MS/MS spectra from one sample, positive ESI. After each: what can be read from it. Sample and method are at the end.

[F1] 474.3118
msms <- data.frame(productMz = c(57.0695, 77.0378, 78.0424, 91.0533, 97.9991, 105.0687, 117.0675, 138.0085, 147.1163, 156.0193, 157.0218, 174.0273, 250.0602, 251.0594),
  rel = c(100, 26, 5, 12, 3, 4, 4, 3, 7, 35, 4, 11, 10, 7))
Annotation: Tentative composition C28H45NO3P+. Likely class: Benzene and substituted derivatives. Observed at 3.0 min.
Peak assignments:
250.0602: C12H13NO3P+
147.1163: C11H15+
91.0533: C7H7+
77.0378: C6H5+
57.0695: C4H9+
Structure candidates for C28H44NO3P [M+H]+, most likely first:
CC(C)(C)c1ccc(OP(N)(=O)Oc2ccc(C(C)(C)C)cc2C(C)(C)C)c(C(C)(C)C)c1 (in silico), p=15%
other, p=85%

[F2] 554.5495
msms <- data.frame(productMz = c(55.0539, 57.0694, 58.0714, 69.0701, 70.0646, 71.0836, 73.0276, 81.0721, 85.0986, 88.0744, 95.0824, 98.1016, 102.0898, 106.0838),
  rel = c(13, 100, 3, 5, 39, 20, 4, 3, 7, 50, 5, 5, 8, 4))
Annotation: Tentative composition C35H72NO3+. Observed at 3.1 min.
Peak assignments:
69.0701: C5H9+
57.0694: C4H9+
55.0539: C4H7+

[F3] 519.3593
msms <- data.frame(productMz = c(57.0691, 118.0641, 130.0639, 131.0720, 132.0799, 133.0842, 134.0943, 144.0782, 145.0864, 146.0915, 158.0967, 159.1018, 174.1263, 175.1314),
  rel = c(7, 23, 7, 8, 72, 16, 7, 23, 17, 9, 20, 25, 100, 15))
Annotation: Low-mass fragments fit 158.0967 C11H12N+, 57.0691 C4H9+. Observed at 2.8 min.

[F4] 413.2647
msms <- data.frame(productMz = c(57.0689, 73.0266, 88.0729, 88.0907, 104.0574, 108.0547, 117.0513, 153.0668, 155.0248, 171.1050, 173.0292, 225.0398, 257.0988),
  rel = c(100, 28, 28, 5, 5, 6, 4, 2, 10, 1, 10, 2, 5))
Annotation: Tentative composition C24H38NaO4+. Observed at 3.1 min.
Peak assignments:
73.0266: C3H5O2+
57.0689: C4H9+
Structure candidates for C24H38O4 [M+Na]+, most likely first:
Bis(2-ethylhexyl) terephthalate, CCCCC(CC)COC(=O)c1ccc(C(=O)OCC(CC)CCCC)cc1, p=10%
Dioctyl Phthalate, CCCCCCCCOC(=O)c1ccccc1C(=O)OCCCCCCCC, p=6%
Diisooctyl phthalate, CC(C)CCCCCOC(=O)c1ccccc1C(=O)OCCCCCC(C)C, p=5%
other, p=79%

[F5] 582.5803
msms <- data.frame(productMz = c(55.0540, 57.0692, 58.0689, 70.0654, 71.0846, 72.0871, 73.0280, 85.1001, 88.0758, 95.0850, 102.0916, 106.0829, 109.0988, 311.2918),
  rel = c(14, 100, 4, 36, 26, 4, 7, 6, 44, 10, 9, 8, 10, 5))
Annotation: Ranked ion formulas (unconfirmed): C37H76NO3+ (score 0.72, explains 76%). If right, neutral C37H75NO3, [M+H]+. Under C37H76NO3+: peaks explained: 311.2918 C20H39O2+, 102.0916 C5H12NO+, 95.0850 C7H11+, 88.0758 C4H10NO+, 85.1001 C6H13+, 73.0280 C3H5O2+, 71.0846 C5H11+, 70.0654 C4H8N+, 57.0692 C4H9+, 55.0540 C4H7+. Observed at 3.0 min.

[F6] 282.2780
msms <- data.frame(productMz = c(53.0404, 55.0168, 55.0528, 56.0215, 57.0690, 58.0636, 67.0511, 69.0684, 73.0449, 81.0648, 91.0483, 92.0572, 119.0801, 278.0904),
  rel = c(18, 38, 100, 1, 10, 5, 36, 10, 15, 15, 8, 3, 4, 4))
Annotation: The ion is C18H36NO+. A better scan would help confirm this. Observed at 3.0 min.
Peak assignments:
69.0684: C5H9+
58.0636: C3H8N+
57.0690: C4H9+
55.0528: C4H7+
55.0168: C3H3O+

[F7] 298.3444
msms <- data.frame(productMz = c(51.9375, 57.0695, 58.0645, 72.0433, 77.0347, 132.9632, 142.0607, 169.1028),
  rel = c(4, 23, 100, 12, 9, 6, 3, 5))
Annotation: The ion is C20H44N+. Likely class: Organonitrogen compounds. A better scan would help confirm this. Observed at 2.8 min.
Peak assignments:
58.0645: C3H8N+
57.0695: C4H9+

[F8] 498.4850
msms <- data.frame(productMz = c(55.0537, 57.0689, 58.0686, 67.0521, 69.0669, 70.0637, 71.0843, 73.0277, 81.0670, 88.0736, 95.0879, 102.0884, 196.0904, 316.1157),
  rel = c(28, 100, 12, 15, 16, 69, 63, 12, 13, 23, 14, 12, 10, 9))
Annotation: Ranked ion formulas (unconfirmed): C31H64NO3+ (score 0.77, explains 48%). Under C31H64NO3+: assigned ions: 73.0277 C3H5O2+, 71.0843 C5H11+, 70.0637 C4H8N+, 57.0689 C4H9+, 55.0537 C4H7+. Observed at 2.8 min.

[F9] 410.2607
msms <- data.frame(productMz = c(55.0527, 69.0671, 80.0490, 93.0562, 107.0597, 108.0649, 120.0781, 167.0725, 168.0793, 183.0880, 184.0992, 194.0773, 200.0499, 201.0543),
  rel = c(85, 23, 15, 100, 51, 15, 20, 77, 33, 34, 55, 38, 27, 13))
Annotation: Tentative composition C25H36N3S+. Observed at 2.9 min.
Peak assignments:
168.0793: C12H10N+
107.0597: C6H7N2+
80.0490: C5H6N+
55.0527: C4H7+

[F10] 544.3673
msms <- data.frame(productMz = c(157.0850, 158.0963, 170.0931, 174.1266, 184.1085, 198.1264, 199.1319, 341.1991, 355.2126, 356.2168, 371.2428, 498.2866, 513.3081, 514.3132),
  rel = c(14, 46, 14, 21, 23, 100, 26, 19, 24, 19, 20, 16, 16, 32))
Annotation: Tentative composition C38H46N3+. Observed at 3.0 min.
Peak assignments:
355.2126: C25H27N2+
341.1991: C24H25N2+
198.1264: C14H16N+
174.1266: C12H16N+
158.0963: C11H12N+
Structure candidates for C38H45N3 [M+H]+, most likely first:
CC1=CC(C)(C)Nc2ccc(Cc3cc(Cc4ccc5c(c4)C(C)=CC(C)(C)N5)c4c(c3)C(C)=CC(C)(C)N4)cc21, p=11%
CC1=CC(C)(C)Nc2ccc(C(C)(c3ccc4c(c3)C(C)=CC(C)(C)N4)c3ccc4c(c3)C(C)=CC(C)(C)N4)cc21 (in silico), p=10%
other, p=79%

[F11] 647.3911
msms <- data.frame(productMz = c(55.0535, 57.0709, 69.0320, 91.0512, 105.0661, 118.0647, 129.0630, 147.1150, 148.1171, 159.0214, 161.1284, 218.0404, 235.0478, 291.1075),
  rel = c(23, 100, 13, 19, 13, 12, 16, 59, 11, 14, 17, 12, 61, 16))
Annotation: Low-mass fragments fit 57.0709 C4H9+, 55.0535 C4H7+. Observed at 3.2 min.

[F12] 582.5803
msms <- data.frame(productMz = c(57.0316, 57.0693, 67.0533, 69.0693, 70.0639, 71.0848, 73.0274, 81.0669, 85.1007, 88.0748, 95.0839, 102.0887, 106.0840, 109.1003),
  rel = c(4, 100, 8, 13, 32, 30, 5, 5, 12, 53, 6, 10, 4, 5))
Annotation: Ranked ion formulas (unconfirmed): C37H76NO3+ (score 0.77, explains 71%). If right, neutral C37H75NO3, [M+H]+. Under C37H76NO3+: fragment formulas: 109.1003 C8H13+, 95.0839 C7H11+, 88.0748 C4H10NO+, 85.1007 C6H13+, 73.0274 C3H5O2+, 71.0848 C5H11+, 70.0639 C4H8N+, 69.0693 C5H9+, 67.0533 C5H7+, 57.0693 C4H9+. Observed at 3.4 min.

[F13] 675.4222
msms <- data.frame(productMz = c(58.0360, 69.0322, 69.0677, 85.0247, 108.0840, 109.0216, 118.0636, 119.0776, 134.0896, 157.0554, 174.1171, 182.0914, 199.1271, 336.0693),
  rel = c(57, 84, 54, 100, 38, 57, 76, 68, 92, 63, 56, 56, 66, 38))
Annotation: No confident match or formula. Observed at 3.2 min.

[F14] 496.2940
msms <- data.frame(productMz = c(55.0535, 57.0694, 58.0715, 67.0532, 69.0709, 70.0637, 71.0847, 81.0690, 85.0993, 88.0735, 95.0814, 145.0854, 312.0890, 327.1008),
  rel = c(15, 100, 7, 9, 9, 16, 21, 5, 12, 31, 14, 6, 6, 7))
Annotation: Tentative composition C28H44NNaO3P+. Another ion of the same compound would help confirm this. Observed at 3.0 min.
Peak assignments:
85.0993: C6H13+
81.0690: C6H9+
71.0847: C5H11+
70.0637: C4H8N+
69.0709: C5H9+
57.0694: C4H9+
55.0535: C4H7+

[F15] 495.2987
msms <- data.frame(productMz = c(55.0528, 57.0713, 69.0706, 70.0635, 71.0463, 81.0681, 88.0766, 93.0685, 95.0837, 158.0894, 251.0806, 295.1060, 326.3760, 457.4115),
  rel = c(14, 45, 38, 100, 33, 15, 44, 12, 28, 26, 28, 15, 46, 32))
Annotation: Low-mass fragments fit 88.0766 C4H10NO+, 70.0635 C4H8N+, 69.0706 C5H9+, 57.0713 C4H9+, 55.0528 C4H7+. Observed at 3.1 min.

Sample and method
Organism: Antarctic bacteria
Acquired on: Agilent QTOF
Sample metadata: treatment: lipopolysaccharide (LPS); medium: ES
Dataset: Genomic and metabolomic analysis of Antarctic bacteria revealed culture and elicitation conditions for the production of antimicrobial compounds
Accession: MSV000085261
